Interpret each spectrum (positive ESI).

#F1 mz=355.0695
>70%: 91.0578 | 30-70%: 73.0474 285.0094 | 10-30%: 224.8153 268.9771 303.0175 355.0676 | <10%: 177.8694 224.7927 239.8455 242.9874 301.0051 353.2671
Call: Reads as siloxane background ion. Eluted at 0.1 min.

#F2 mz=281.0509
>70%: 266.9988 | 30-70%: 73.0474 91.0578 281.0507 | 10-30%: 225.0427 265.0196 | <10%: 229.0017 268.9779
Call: Reads as siloxane background ion. Eluted at 0.2 min.

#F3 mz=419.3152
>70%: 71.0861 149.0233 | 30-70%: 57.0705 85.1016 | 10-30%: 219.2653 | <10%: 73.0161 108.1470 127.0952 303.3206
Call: C26H43O4+; most likely C26H42O4 as [M+H]+. No structure assigned. Class: Benzene and substituted derivatives. Eluted at 0.2 min.
Peaks:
149.0233 = C8H5O3+
85.1016 = C6H13+
71.0861 = C5H11+
57.0705 = C4H9+
Possible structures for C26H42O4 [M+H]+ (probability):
30% Diisononyl phthalate, CC(C)CCCCCCOC(=O)c1ccccc1C(=O)OCCCCCCC(C)C
5% Bis(3,5,5-trimethylhexyl) phthalate, CC(CCOC(=O)c1ccccc1C(=O)OCCC(C)CC(C)(C)C)CC(C)(C)C
3% bis(2,4-dimethylheptyl) benzene-1,2-dicarboxylate, CCCC(C)CC(C)COC(=O)c1ccccc1C(=O)OCC(C)CC(C)CCC
62% other

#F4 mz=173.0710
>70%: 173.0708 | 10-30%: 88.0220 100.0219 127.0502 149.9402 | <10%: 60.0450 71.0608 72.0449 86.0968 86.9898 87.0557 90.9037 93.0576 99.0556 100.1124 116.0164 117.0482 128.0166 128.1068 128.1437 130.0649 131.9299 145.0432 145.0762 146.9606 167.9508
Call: Losses from the precursor: CO to 145.0762, HNCO to 130.0649. Low-mass fragments fit 145.0762 C9H9N2+, 130.0649 C9H8N+, 72.0449 C3H6NO+, 71.0608 C3H7N2+. Commonly read as 130.0649 (indole methylene), though other structures fit. Eluted at 0.5 min.

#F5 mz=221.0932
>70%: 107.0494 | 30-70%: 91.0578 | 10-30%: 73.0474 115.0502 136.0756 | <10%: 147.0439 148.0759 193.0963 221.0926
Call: Low-mass fragments fit 136.0756 C8H10NO+, 115.0502 C4H7N2O2+, 107.0494 C7H7O+. Commonly read as 136.0756 (tyrosine immonium), though other structures fit. Eluted at 0.6 min.

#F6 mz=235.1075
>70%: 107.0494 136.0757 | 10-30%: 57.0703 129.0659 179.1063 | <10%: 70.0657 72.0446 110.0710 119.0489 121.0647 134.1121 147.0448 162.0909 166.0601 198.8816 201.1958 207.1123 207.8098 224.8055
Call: Tentatively cyclo(L-Tyr-Ala), CC1NC(=O)C(Cc2ccc(O)cc2)NC1=O or a related isomer (C12H14N2O3, [M+H]+). Class: Carboxylic acids and derivatives. Eluted at 0.6 min.
Peaks:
207.1123 = C11H15N2O2+ (loss of CO)
179.1063 = C11H15O2+ (loss of CN2O)
162.0909 = C10H12NO+ (loss of C2H3NO2)
147.0448 = C9H7O2+ (loss of C3H8N2O)
136.0757 = C8H10NO+ (loss of C4H5NO2)
129.0659 = C5H9N2O2+ (loss of C7H6O)
107.0494 = C7H7O+ (loss of C5H8N2O2)
57.0703 = C4H9+ (loss of C8H6N2O3)
Possible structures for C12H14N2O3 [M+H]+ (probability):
68% cyclo(L-Tyr-Ala), CC1NC(=O)C(Cc2ccc(O)cc2)NC1=O
3% CC(O)C1=NC(Cc2ccc(O)cc2)C(=O)N1 (in silico)
29% other

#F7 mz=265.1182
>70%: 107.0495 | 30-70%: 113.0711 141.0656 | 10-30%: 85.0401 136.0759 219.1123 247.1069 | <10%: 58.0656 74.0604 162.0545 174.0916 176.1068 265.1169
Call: Tentatively CC(O)C1NC(=O)C(Cc2ccc(O)cc2)NC1=O or a related isomer (C13H16N2O4, [M+H]+). Class: Carboxylic acids and derivatives. Eluted at 0.6 min.
Peaks:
265.1169 = precursor
219.1123 = C12H15N2O2+ (loss of CH2O2)
176.1068 = C11H14NO+ (loss of C2H3NO3)
174.0916 = C11H12NO+ (loss of C2H5NO3)
162.0545 = C9H8NO2+ (loss of C4H9NO2)
141.0656 = C6H9N2O2+ (loss of C7H8O2)
136.0759 = C8H10NO+ (loss of C5H7NO3)
113.0711 = C5H9N2O+ (loss of C8H8O3)
107.0495 = C7H7O+ (loss of C6H10N2O3)
85.0401 = C3H5N2O+ (loss of C10H12O3)
74.0604 = C3H8NO+ (loss of C10H9NO3)
58.0656 = C3H8N+
Possible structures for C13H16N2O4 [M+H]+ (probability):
60% CC(O)C1NC(=O)C(Cc2ccc(O)cc2)NC1=O
4% O=C1NC(Cc2ccc(O)cc2)C(=O)NC1CCO (in silico)
36% other

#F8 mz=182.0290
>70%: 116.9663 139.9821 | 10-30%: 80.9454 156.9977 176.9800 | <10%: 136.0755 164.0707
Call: Reads as inorganic or metal-containing ion. Eluted at 0.6 min.

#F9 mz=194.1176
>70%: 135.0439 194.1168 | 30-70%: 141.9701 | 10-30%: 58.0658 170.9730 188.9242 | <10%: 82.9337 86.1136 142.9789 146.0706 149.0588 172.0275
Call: C11H16NO2+; most likely C11H15NO2 as [M+H]+. No structure assigned. A better scan would help confirm this. Eluted at 0.6 min.
Peaks:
194.1168 = precursor
135.0439 = C8H7O2+ (loss of C3H9N)
58.0658 = C3H8N+ (loss of C8H8O2)

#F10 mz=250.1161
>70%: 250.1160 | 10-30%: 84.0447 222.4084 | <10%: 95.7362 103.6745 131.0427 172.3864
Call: The ion is C10H17N3NaO3+. This ion alone may not settle the call. Eluted at 0.6 min.

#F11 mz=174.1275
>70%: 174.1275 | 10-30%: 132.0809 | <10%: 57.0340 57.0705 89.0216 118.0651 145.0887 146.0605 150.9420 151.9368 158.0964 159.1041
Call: [M+H]+ of C12H15N, probably 2,2,4-Trimethyl-1,2-dihydroquinoline, CC1=CC(C)(C)Nc2ccccc21. Eluted at 0.6 min.
Peaks:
174.1275 = precursor
159.1041 = C11H13N+•
158.0964 = C11H12N+ (loss of CH4)
145.0887 = C10H11N+•
132.0809 = C9H10N+ (loss of C3H6)
118.0651 = C8H8N+ (loss of C4H8)
57.0705 = C4H9+ (loss of C8H7N)
Possible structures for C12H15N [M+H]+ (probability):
74% 2,2,4-Trimethyl-1,2-dihydroquinoline, CC1=CC(C)(C)Nc2ccccc21
26% other

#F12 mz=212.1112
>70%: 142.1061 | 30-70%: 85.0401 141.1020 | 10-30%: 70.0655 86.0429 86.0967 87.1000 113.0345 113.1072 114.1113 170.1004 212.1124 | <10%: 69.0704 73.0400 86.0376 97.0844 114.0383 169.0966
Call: The ion is C10H15N2O3+. What was isolated is the M+1 isotope of that ion. Eluted at 0.6 min.

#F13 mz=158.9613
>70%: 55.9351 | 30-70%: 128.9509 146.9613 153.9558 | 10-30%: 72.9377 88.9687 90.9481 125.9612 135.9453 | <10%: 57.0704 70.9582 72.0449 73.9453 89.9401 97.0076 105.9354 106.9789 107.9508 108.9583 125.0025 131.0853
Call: Reads as inorganic or metal-containing ion. Eluted at 0.6 min.

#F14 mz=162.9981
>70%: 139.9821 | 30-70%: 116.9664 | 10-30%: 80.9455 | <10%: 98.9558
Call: Reads as inorganic or metal-containing ion. Eluted at 0.7 min.

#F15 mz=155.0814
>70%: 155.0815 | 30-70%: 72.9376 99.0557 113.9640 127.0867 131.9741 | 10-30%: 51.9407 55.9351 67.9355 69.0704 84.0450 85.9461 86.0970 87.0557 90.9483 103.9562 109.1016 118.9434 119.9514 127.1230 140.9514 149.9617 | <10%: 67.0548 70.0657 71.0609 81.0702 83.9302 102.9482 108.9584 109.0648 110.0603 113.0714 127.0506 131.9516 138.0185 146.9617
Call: Tentative composition C7H11N2O2+. Much of the strong signal is not assigned to this ion. Eluted at 0.7 min.

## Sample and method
Organism: Bacillus subtilis
MS platform: Q Exactive HF
Preparation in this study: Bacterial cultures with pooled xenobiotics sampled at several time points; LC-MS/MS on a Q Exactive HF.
Method: Q Exactive HF
Time: time point 4
Title: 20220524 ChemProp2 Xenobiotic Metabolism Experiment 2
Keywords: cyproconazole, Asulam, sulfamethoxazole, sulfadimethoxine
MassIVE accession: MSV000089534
